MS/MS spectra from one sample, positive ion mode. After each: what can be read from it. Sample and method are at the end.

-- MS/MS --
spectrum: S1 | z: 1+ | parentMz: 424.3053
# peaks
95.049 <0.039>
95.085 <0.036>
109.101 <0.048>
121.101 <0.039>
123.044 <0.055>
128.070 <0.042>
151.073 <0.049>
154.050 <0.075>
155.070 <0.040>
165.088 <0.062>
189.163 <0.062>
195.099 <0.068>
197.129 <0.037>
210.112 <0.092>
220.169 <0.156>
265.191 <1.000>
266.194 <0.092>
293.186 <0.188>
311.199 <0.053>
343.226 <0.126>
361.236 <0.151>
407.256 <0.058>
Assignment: The ion is C24H42NO5+. This scan alone may not settle the call. Retention time: 4.9 min.

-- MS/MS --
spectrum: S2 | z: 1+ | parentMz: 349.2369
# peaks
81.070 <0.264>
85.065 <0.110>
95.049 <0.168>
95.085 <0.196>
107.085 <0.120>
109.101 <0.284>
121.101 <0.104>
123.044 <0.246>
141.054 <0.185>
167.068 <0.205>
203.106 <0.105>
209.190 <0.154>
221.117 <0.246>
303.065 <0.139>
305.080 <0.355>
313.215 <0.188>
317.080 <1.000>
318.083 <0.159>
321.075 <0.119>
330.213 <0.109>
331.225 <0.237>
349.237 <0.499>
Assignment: Ion C21H33O4+, likely [M+H]+ of C21H32O4; structure open. Likely class: Prenol lipids. Confidence 0.83. Retention time: 5.0 min.
Assigned peaks: 349.237 C21H33O4+ (precursor); 331.225 C21H31O3+ (H2O lost); 313.215 C21H29O2+ (2 H2O lost); 221.117 C13H17O3+ (C8H16O lost); 209.190 C14H25O+ (C7H8O3 lost); 203.106 C13H15O2+ (C8H18O2 lost); 141.054 C7H9O3+; 123.044 C7H7O2+; 121.101 C9H13+; 109.101 C8H13+; 107.085 C8H11+; 95.085 C7H11+; 95.049 C6H7O+; 85.065 C5H9O+; 81.070 C6H9+

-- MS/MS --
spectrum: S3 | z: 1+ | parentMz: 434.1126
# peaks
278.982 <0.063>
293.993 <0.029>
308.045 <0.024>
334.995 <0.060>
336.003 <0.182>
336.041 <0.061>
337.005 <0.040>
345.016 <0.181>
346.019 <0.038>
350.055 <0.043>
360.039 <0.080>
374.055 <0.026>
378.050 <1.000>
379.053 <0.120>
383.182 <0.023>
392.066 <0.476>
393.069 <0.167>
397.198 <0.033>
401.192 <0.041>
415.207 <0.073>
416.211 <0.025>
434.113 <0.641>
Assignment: Losses from the precursor: C3H6 to 392.066, C4H8 to 378.050. Retention time: 5.1 min.

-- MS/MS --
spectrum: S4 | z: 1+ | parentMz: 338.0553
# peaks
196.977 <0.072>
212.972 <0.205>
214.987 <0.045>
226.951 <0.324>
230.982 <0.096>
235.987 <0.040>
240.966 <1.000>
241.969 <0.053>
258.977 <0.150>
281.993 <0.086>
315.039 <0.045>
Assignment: Reads as inorganic or metal-containing ion. Confidence 0.80. Retention time: 5.1 min.

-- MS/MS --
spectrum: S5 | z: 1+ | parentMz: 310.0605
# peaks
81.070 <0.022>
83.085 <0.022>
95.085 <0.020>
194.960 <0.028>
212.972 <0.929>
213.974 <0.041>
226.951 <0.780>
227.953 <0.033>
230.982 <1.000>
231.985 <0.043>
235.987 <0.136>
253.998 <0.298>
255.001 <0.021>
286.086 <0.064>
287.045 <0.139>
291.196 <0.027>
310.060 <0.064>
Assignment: Reads as inorganic or metal-containing ion. Confidence 0.80. Retention time: 5.1 min.

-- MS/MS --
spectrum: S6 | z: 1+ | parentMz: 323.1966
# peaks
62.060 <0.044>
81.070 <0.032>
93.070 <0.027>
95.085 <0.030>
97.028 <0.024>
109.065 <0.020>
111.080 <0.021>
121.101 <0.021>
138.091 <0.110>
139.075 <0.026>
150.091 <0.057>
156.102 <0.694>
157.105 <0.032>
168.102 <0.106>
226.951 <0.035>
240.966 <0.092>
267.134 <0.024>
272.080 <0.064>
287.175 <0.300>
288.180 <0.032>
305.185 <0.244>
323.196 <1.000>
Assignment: Ion formula probably C17H27N2O4+. Confidence 0.82. Retention time: 5.1 min.
Assigned peaks: 323.196 C17H27N2O4+ (precursor); 305.185 C17H25N2O3+ (H2O lost); 287.175 C17H23N2O2+ (2 H2O lost); 168.102 C9H14NO2+ (C8H13NO2 lost); 156.102 C8H14NO2+ (C9H13NO2 lost); 150.091 C9H12NO+ (C8H15NO3 lost); 138.091 C8H12NO+ (C9H15NO3 lost); 95.085 C7H11+; 81.070 C6H9+; 62.060 C2H8NO+

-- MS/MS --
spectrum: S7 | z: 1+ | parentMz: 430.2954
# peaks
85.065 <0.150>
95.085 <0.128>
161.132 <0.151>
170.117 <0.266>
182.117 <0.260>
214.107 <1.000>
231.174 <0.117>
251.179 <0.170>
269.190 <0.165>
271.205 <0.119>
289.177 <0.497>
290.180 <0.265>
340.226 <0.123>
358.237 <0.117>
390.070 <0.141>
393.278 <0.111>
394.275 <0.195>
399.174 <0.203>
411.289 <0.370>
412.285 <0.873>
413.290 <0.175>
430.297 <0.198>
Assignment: Tentatively CCC(C)c1c(O)c(C(=O)C2C3C(C)CC(C)CC3C=CC2C2(C)OC2C)c(O)n1C (C26H39NO4, [M+H]+). Confidence 0.53. Retention time: 5.2 min.
Ranked candidates for C26H39NO4 [M+H]+: CCC(C)c1c(O)c(C(=O)C2C3C(C)CC(C)CC3C=CC2C2(C)OC2C)c(O)n1C, p=0.53; C=C(C(C)O)C1C=CC2CC(C)CC(C)C2C1C(O)=C1C(=O)C(C(C)CC)N(C)C1=O, p=0.06; CC1=CC2CC(C)CC(C)C2C(C(=O)C2=C(O)C(C(C)C)N(C)C2=O)C1C1(C)OC1C, p=0.05; CC(C)CC1C(=O)C(=C(O)C2C3C(C)CC(C)CC3C=CC2C2(C)OC2C)C(=O)N1C, p=0.03; something else, p=0.33
Assigned peaks: 430.297 C26H40NO4+ (precursor); 412.285 C26H38NO3+ (H2O lost); 358.237 C22H32NO3+ (C4H8O lost); 340.226 C22H30NO2+ (C4H10O2 lost); 271.205 C19H27O+ (C7H13NO3 lost); 269.190 C19H25O+ (C7H15NO3 lost); 251.179 C19H23+ (C7H17NO4 lost); 231.174 C16H23O+ (C10H17NO3 lost); 214.107 C10H16NO4+; 182.117 C10H16NO2+; 170.117 C9H16NO2+; 161.132 C12H17+; 95.085 C7H11+; 85.065 C5H9O+

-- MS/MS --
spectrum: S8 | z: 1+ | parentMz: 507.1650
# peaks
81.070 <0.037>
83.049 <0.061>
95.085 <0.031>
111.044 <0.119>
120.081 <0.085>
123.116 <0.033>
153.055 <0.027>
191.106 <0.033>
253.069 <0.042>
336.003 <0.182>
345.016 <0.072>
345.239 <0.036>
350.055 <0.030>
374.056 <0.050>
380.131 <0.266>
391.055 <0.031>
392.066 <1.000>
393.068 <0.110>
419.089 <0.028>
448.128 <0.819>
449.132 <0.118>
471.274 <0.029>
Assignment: By mass alone: 120.081 C8H10N+, 111.044 C6H7O2+, 83.049 C5H7O+. Retention time: 5.2 min.

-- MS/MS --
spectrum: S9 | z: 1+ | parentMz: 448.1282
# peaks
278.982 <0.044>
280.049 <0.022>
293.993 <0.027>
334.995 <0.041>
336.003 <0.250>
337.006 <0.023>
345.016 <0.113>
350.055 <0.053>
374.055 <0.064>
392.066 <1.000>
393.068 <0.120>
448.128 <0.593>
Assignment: Reads as metal adduct ion. Confidence 0.50. Retention time: 5.2 min.

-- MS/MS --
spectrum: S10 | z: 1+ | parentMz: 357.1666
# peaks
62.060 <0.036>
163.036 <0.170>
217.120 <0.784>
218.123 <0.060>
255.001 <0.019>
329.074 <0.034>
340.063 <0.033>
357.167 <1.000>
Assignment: Ion C19H26NaO5+, likely [M+Na]+ of C19H26O5; structure open. Confidence 0.89. Retention time: 5.2 min.
Assigned peaks: 357.167 C19H26NaO5+ (precursor); 217.120 C12H18NaO2+ (C7H8O3 lost); 163.036 C7H8NaO3+ (C12H18O2 lost)

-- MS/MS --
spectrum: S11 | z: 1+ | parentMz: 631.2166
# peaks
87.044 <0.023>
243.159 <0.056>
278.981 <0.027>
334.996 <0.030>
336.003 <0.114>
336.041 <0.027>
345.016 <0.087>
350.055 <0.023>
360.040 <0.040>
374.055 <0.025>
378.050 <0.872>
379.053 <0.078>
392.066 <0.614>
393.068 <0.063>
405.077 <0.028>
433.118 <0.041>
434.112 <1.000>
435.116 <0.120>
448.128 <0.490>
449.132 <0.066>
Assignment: Not annotated. Retention time: 5.2 min.

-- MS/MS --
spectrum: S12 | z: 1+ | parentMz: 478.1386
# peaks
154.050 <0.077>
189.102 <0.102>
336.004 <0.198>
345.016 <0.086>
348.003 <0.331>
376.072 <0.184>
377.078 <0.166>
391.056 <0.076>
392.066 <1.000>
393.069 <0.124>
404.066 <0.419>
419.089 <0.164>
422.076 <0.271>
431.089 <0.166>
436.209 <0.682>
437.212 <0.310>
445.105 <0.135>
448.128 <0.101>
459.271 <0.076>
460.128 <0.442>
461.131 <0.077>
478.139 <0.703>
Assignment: Losses from the precursor: H2O to 460.128, CH2O to 448.128, C4H8 to 422.076. By mass alone: 154.050 C7H8NO3+. Retention time: 5.2 min.

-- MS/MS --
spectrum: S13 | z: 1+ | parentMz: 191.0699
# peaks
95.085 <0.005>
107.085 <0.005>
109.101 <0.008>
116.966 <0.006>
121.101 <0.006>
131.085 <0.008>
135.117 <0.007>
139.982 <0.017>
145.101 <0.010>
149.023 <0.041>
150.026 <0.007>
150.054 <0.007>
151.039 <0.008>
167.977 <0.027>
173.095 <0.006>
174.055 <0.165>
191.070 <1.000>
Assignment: Probably not a sample metabolite as such: calcium adduct ion, CaC5H15N2O3+. Confidence 0.57. Retention time: 5.2 min.

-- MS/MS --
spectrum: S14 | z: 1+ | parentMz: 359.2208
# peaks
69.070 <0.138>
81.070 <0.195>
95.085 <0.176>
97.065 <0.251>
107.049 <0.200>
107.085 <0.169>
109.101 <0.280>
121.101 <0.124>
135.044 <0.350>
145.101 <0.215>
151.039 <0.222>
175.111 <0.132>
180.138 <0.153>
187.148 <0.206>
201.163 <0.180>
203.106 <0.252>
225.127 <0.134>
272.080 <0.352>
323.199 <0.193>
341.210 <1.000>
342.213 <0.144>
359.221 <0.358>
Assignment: Ion C22H31O4+, likely [M+H]+ of C22H30O4; structure open. Confidence 0.89. Retention time: 5.2 min.
Assigned peaks: 359.221 C22H31O4+ (precursor); 341.210 C22H29O3+ (H2O lost); 323.199 C22H27O2+ (2 H2O lost); 225.127 C16H17O+ (C6H14O3 lost); 203.106 C13H15O2+ (C9H16O2 lost); 201.163 C15H21+ (C7H10O4 lost); 187.148 C14H19+ (C8H12O4 lost); 175.111 C12H15O+ (C10H16O3 lost); 151.039 C8H7O3+; 145.101 C11H13+; 135.044 C8H7O2+; 121.101 C9H13+; 109.101 C8H13+; 107.085 C8H11+; 107.049 C7H7O+; 97.065 C6H9O+; 95.085 C7H11+; 81.070 C6H9+; 69.070 C5H9+

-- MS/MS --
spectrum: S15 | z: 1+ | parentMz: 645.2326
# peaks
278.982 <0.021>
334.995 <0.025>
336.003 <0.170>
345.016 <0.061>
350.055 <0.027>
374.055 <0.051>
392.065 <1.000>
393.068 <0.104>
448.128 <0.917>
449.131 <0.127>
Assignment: Ion formula probably C33H39O13+. What was isolated is the M+2 isotope of that ion. Retention time: 5.2 min.

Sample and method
Source: Alternaria
MS platform: Q Exactive
Preparation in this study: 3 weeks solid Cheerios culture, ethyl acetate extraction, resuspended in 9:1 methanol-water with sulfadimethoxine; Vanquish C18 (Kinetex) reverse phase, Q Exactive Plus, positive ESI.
Material: fungal culture extract
Time: 3 weeks
Extract: ethyl acetate
Method: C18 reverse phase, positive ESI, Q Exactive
Study: Chemical and Genetic Fungal Diversity
Tags: LCMS, ALTERNARIA
